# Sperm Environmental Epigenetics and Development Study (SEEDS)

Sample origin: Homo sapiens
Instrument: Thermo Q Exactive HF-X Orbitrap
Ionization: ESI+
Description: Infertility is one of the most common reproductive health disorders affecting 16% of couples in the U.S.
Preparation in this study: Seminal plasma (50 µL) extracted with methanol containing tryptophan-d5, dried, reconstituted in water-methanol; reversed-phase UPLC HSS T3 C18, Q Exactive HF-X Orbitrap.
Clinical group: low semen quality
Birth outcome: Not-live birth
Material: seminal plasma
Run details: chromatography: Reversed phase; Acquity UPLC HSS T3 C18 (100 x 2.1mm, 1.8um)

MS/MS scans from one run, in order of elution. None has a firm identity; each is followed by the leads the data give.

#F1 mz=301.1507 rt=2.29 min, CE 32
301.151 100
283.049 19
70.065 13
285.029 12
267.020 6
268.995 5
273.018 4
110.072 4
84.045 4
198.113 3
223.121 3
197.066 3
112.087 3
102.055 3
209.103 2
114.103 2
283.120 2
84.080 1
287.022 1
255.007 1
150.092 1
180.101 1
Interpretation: Tentative composition C12H21N4O5+. Another ion of the same compound would help confirm this. The spectrum may be mixed.

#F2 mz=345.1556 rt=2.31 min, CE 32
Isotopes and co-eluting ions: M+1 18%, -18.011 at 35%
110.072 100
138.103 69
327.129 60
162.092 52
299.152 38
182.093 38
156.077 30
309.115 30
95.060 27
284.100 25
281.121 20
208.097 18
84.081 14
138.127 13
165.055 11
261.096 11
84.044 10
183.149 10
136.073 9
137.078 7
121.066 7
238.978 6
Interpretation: Tentative composition C17H21N4O4+. (p = 0.72).
Peaks: 208.097 C11H14NO3+ | 182.093 C8H12N3O2+ | 165.055 C9H9O3+ | 162.092 C10H12NO+ | 156.077 C6H10N3O2+ | 138.103 C7H12N3+ | 121.066 C8H9O+ | 110.072 C5H8N3+ | 95.060 C5H7N2+ | 84.081 C5H10N+ | 84.044 C4H6NO+

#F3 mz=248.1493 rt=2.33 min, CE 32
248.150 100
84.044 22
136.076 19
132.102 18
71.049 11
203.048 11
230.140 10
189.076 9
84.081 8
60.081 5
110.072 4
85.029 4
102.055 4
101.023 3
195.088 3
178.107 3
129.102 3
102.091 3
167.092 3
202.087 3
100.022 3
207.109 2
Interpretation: Ion C11H22NO5+, likely [M+H]+ of C11H21NO5; structure open. (p = 0.72) The spectrum may be mixed.
Peaks: 248.150 precursor | 230.140 C11H20NO4+ | 189.076 C8H13O5+ | 178.107 C7H16NO4+ | 167.092 C6H15O5+ | 136.076 C8H10NO+ | 132.102 C6H14NO2+ | 102.091 C5H12NO+ | 102.055 C4H8NO2+ | 101.023 C4H5O3+ | 85.029 C4H5O2+ | 84.081 C5H10N+ | 84.044 C4H6NO+ | 71.049 C4H7O+ | 60.081 C3H10N+

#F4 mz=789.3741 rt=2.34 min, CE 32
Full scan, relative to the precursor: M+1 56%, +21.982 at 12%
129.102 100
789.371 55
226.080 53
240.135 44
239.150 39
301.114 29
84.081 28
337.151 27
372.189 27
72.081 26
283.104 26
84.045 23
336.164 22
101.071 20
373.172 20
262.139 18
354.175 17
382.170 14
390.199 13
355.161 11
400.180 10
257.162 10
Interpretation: Ion C31H53N10O14+, likely [M+H]+ of C31H52N10O14; structure open. (p = 0.84).
Chance of each structure for C31H52N10O14 [M+H]+: CC(C)C(NC(=O)CNC(=O)C(CC(N)=O)NC(=O)C(N)CCC(=O)O)C(=O)NC(CCC(N)=O)C(=O)NC(CCCCN)C(=O)NC(CC(=O)O)C(=O)O (in silico) (11%) | something else (89%)
Peaks: 789.371 precursor | 400.180 C11H26N7O9+ | 283.104 C11H15N4O5+ | 240.135 C11H18N3O3+ | 239.150 C11H19N4O2+ | 129.102 C6H13N2O+ | 101.071 C4H9N2O+ | 84.081 C5H10N+ | 84.045 C4H6NO+ | 72.081 C4H10N+

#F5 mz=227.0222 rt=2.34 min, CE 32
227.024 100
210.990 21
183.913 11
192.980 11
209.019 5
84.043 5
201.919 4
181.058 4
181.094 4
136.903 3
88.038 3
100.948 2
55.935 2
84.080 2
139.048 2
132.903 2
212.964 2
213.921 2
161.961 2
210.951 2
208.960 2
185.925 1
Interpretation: Likely metal adduct ion. (p = 0.53) The spectrum may be mixed.

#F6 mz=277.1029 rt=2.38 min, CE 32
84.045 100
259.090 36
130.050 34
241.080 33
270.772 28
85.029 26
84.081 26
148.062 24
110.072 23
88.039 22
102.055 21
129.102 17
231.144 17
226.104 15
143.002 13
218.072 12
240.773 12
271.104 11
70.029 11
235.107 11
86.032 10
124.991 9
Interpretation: Fragments with one fitting formula: 148.062 C6H6N5+, 130.050 C5H8NO3+, 129.102 C6H13N2O+, 110.072 C5H8N3+, 102.055 C4H8NO2+, 88.039 C3H6NO2+, 85.029 C4H5O2+, 84.081 C5H10N+, 84.045 C4H6NO+, 70.029 C3H4NO+. Commonly read as 110.072 (histidine immonium), 84.081 (lysine or pipecolate immonium), 84.045 (glutamate or glutamine fragment), though other structures fit. The spectrum may be mixed.

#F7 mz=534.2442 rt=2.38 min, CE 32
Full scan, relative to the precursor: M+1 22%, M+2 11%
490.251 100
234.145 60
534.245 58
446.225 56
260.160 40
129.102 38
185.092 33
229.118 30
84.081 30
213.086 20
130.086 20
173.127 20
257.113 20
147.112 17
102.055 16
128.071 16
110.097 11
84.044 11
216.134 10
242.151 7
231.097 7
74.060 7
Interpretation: Fragments with one fitting formula: 147.112 C6H15N2O2+, 130.086 C6H12NO2+, 129.102 C6H13N2O+, 128.071 C6H10NO2+, 110.097 C7H12N+, 102.055 C4H8NO2+, 84.081 C5H10N+, 84.044 C4H6NO+, 74.060 C3H8NO+. Commonly read as 84.081 (lysine or pipecolate immonium), though other structures fit.

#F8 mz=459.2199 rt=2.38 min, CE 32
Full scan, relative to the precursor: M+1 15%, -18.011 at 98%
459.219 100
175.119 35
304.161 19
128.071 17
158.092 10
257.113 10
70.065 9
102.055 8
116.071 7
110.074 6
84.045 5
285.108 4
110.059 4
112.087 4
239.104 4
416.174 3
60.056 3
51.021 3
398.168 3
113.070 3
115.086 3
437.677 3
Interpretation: Ion C18H31N6O8+, likely [M+H]+ of C18H30N6O8; structure open. (p = 0.88).
Peaks: 459.219 precursor | 398.168 C16H24N5O7+ | 304.161 C11H22N5O5+ | 285.108 C12H17N2O6+ | 257.113 C11H17N2O5+ | 239.104 C12H11N6+ | 175.119 C6H15N4O2+ | 158.092 C6H12N3O2+ | 128.071 C6H10NO2+ | 116.071 C5H10NO2+ | 115.086 C5H11N2O+ | 112.087 C5H10N3+ | 102.055 C4H8NO2+ | 84.045 C4H6NO+ | 70.065 C4H8N+

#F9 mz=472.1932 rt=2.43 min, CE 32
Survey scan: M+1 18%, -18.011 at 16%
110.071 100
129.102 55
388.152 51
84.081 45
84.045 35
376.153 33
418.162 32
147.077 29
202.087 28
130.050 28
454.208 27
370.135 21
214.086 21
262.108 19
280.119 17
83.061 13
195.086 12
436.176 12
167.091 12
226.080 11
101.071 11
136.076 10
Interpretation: Neutral losses: 3 H2O to 418.162. Fragments with one fitting formula: 136.076 C8H10NO+, 130.050 C5H8NO3+, 129.102 C6H13N2O+, 110.071 C5H8N3+, 101.071 C4H9N2O+, 84.081 C5H10N+, 84.045 C4H6NO+. Commonly read as 110.071 (histidine immonium), 84.081 (lysine or pipecolate immonium), 84.045 (glutamate or glutamine fragment), though other structures fit.

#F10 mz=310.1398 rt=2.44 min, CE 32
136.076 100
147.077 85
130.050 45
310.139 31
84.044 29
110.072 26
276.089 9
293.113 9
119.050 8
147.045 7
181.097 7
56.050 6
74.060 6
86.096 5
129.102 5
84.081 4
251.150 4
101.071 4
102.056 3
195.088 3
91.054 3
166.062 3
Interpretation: [M+H]+ of C14H19N3O5; probably tyrosylglutamine, NC(=O)CCC(NC(=O)C(N)Cc1ccc(O)cc1)C(=O)O or a near isomer. (p = 0.76) The spectrum may be mixed.
Chance of each structure for C14H19N3O5 [M+H]+: tyrosylglutamine, NC(=O)CCC(NC(=O)C(N)Cc1ccc(O)cc1)C(=O)O (76%) | something else (24%)
Peaks: 310.139 precursor | 293.113 C14H17N2O5+ | 181.097 C9H13N2O2+ | 147.077 C5H11N2O3+ | 136.076 C8H10NO+ | 130.050 C5H8NO3+ | 129.102 C6H13N2O+ | 119.050 C8H7O+ | 110.072 C5H8N3+ | 101.071 C4H9N2O+ | 86.096 C5H12N+ | 84.081 C5H10N+ | 84.044 C4H6NO+ | 74.060 C3H8NO+ | 56.050 C3H6N+

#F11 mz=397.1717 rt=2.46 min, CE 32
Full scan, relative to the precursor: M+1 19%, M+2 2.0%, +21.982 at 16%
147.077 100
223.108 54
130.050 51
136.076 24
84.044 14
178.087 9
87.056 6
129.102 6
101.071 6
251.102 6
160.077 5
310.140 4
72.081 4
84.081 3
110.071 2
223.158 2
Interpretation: [M+H]+ of C17H24N4O7; probably Ser-Tyr-Gln, NC(=O)CCC(NC(=O)C(Cc1ccc(O)cc1)NC(=O)C(N)CO)C(=O)O or a near isomer. (p = 0.71).
Chance of each structure for C17H24N4O7 [M+H]+: Ser-Tyr-Gln, NC(=O)CCC(NC(=O)C(Cc1ccc(O)cc1)NC(=O)C(N)CO)C(=O)O (71%) | something else (29%)
Peaks: 310.140 C14H20N3O5+ | 251.102 C12H15N2O4+ | 223.108 C11H15N2O3+ | 147.077 C5H11N2O3+ | 136.076 C8H10NO+ | 130.050 C5H8NO3+ | 129.102 C6H13N2O+ | 101.071 C4H9N2O+ | 87.056 C3H7N2O+ | 84.044 C4H6NO+

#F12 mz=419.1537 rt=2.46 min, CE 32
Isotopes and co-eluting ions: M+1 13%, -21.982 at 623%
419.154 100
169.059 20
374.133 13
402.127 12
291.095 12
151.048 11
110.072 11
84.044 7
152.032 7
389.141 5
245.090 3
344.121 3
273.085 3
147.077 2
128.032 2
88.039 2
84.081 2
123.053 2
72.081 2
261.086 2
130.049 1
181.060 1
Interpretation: Tentatively Ser-Tyr-Gln, NC(=O)CCC(NC(=O)C(Cc1ccc(O)cc1)NC(=O)C(N)CO)C(=O)O or a related isomer (C17H24N4O7, [M+Na]+). (p = 0.52).
Chance of each structure for C17H24N4O7 [M+Na]+: Ser-Tyr-Gln, NC(=O)CCC(NC(=O)C(Cc1ccc(O)cc1)NC(=O)C(N)CO)C(=O)O (41%) | something else (59%)
Peaks: 419.154 precursor | 402.127 C17H21N3NaO7+ | 374.133 C16H21N3NaO6+ | 344.121 C15H19N3NaO5+ | 273.085 C12H14N2NaO4+ | 245.090 C11H14N2NaO3+ | 181.060 C8H9N2O3+ | 169.059 C5H10N2NaO3+ | 152.032 C5H7NNaO3+ | 151.048 C5H8N2NaO2+ | 147.077 C5H11N2O3+ | 130.049 C5H8NO3+ | 128.032 C3H7NNaO3+ | 123.053 C4H8N2NaO+ | 110.072 C5H8N3+ | 88.039 C3H6NO2+ | 84.081 C5H10N+ | 84.044 C4H6NO+ | 72.081 C4H10N+

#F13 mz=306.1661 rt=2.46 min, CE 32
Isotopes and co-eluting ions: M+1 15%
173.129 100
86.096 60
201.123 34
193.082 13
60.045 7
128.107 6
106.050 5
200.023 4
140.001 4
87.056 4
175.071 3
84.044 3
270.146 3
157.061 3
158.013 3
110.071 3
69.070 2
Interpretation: Ion C12H24N3O6+, likely [M+H]+ of C12H23N3O6; structure open. (p = 0.98).
Chance of each structure for C12H23N3O6 [M+H]+: Ser-Leu-Ser, CC(C)CC(NC(=O)C(N)CO)C(=O)NC(CO)C(=O)O (16%) | Ser-Ile-Ser, CCC(C)C(NC(=O)C(N)CO)C(=O)NC(CO)C(=O)O (4%) | something else (80%)
Peaks: 201.123 C9H17N2O3+ | 193.082 C6H13N2O5+ | 173.129 C8H17N2O2+ | 128.107 C7H14NO+ | 106.050 C3H8NO3+ | 86.096 C5H12N+ | 60.045 C2H6NO+

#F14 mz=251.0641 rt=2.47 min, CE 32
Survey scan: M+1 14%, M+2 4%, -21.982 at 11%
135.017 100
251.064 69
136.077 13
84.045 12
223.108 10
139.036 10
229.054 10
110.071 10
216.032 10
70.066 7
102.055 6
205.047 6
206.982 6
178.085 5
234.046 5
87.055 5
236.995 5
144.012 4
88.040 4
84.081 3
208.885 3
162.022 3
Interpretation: Tentatively deoxyuridine, O=c1ccn(C2CC(O)C(CO)O2)c(=O)[nH]1 or a related isomer (C9H12N2O5, [M+Na]+). (p = 0.60).
Chance of each structure for C9H12N2O5 [M+Na]+: deoxyuridine, O=c1ccn(C2CC(O)C(CO)O2)c(=O)[nH]1 (39%) | something else (61%)
Peaks: 251.064 precursor | 139.036 C5H8NaO3+ | 136.077 C8H10NO+ | 135.017 C4H4N2NaO2+ | 102.055 C4H8NO2+ | 87.055 C3H7N2O+ | 84.045 C4H6NO+ | 70.066 C4H8N+

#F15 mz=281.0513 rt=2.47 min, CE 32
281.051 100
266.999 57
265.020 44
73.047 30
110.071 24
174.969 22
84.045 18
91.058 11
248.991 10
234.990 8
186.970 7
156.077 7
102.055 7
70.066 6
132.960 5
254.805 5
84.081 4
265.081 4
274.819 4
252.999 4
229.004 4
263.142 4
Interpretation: Likely siloxane background ion. (p = 0.95)

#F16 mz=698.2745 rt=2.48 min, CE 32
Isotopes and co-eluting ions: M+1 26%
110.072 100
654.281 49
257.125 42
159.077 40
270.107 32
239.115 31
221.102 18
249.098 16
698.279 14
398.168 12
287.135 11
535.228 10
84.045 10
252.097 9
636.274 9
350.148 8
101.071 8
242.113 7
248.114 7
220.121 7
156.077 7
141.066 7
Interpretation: Fragments with one fitting formula: 159.077 C6H11N2O3+, 141.066 C6H9N2O2+, 110.072 C5H8N3+, 101.071 C4H9N2O+, 84.045 C4H6NO+. Commonly read as 110.072 (histidine immonium), though other structures fit.

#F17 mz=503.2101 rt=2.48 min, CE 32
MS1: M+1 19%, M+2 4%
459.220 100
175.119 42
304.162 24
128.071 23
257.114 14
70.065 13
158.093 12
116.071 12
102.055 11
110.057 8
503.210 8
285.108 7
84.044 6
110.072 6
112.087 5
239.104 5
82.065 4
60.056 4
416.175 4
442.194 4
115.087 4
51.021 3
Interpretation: Tentative composition C19H31N6O10+. (p = 0.61).
Peaks: 503.210 precursor | 459.220 C18H31N6O8+ | 304.162 C11H22N5O5+ | 285.108 C12H17N2O6+ | 257.114 C11H17N2O5+ | 239.104 C12H11N6+ | 175.119 C6H15N4O2+ | 158.093 C6H12N3O2+ | 128.071 C6H10NO2+ | 116.071 C5H10NO2+ | 112.087 C5H10N3+ | 110.072 C5H8N3+ | 102.055 C4H8NO2+ | 84.044 C4H6NO+ | 82.065 C5H8N+ | 70.065 C4H8N+

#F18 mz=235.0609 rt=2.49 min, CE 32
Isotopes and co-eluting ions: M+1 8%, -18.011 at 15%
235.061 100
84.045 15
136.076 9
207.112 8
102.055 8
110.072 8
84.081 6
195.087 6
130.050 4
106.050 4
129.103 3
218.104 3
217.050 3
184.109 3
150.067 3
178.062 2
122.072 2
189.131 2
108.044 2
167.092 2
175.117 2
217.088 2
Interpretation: Neutral losses: H2O to 217.050. Fragments with one fitting formula: 130.050 C5H8NO3+, 122.072 C6H8N3+, 106.050 C3H8NO3+, 102.055 C4H8NO2+, 84.081 C5H10N+, 84.045 C4H6NO+. Commonly read as 84.081 (lysine or pipecolate immonium), 84.045 (glutamate or glutamine fragment), though other structures fit.

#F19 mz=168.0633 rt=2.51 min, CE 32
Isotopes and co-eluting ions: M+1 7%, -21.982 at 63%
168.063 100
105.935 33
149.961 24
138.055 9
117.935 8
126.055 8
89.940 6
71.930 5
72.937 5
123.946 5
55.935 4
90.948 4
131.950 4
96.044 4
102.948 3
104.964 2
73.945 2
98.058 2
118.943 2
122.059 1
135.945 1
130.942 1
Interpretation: Ion formula C6H11NNaO3+; adduct and structure open. Another ion of the same compound would help confirm this.

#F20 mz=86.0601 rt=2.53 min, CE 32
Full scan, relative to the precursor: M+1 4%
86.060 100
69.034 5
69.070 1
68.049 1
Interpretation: Tentatively 2-Pyrrolidinone, OC1=NCCC1 or a related isomer (C4H7NO, [M+H]+). (p = 0.65).
Chance of each structure: 2-Pyrrolidinone, OC1=NCCC1 as [M+H]+ (33%) | gamma-Aminobutyric acid, NCCCC(=O)O as [M+H-H2O]+ (5%) | something else (62%)
Peaks: 86.060 precursor | 69.034 C4H5O+ | 68.049 C4H6N+

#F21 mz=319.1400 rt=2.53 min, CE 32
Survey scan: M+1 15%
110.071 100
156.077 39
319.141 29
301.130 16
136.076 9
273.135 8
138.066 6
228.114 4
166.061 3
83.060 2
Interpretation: [M+H]+ of C15H18N4O4; probably YH dipeptide, NC(Cc1ccc(O)cc1)C(=O)NC(Cc1cnc[nH]1)C(=O)O or a near isomer. Class: Carboxylic acids and derivatives. (p = 0.76).
Chance of each structure for C15H18N4O4 [M+H]+: YH dipeptide, NC(Cc1ccc(O)cc1)C(=O)NC(Cc1cnc[nH]1)C(=O)O (76%) | something else (24%)
Peaks: 319.141 precursor | 301.130 C15H17N4O3+ | 273.135 C14H17N4O2+ | 156.077 C6H10N3O2+ | 138.066 C6H8N3O+ | 136.076 C8H10NO+ | 110.071 C5H8N3+

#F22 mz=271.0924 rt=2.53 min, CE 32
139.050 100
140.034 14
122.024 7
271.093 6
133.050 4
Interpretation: Ion C11H15N2O6+, likely [M+H]+ of C11H14N2O6; structure open. (p = 0.86) The spectrum may be mixed.
Chance of each structure for C11H14N2O6 [M+H]+: 1 Beta-ribofuranosylpyridin-4-one 3-carboxamide, NC(=O)c1cn(C2OC(CO)C(O)C2O)ccc1=O (7%) | NC(=O)c1cccn(C2OC(CO)C(O)C2O)c1=O (6%) | something else (87%)
Peaks: 271.093 precursor | 140.034 C6H6NO3+ | 139.050 C6H7N2O2+ | 122.024 C6H4NO2+
